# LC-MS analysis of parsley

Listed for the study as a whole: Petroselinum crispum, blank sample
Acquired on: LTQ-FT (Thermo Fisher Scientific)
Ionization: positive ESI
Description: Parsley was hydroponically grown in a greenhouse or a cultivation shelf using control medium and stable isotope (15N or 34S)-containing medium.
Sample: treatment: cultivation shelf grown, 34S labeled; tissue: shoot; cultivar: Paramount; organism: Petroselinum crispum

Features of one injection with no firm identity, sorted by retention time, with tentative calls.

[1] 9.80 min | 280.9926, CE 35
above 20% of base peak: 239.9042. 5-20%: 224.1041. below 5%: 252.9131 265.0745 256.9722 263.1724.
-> Reads as inorganic or metal-containing ion.

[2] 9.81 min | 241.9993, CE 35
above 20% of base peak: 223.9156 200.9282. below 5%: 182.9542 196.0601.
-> Reads as inorganic or metal-containing ion.

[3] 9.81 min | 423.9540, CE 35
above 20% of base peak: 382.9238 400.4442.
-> Reads as inorganic or metal-containing ion. A better scan would help confirm this.

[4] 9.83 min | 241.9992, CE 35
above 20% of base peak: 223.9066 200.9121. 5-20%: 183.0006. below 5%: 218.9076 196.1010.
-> Reads as inorganic or metal-containing ion.

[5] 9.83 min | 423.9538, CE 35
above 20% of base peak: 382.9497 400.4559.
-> Reads as inorganic or metal-containing ion. A better scan would help confirm this.

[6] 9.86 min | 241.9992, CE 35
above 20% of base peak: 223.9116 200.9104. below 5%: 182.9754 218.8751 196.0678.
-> Reads as inorganic or metal-containing ion. A better scan would help confirm this.

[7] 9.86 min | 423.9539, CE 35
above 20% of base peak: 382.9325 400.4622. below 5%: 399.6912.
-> Reads as inorganic or metal-containing ion.

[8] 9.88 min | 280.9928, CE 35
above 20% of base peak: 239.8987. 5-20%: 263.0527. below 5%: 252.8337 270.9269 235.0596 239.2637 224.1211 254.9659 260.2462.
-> Reads as inorganic or metal-containing ion.
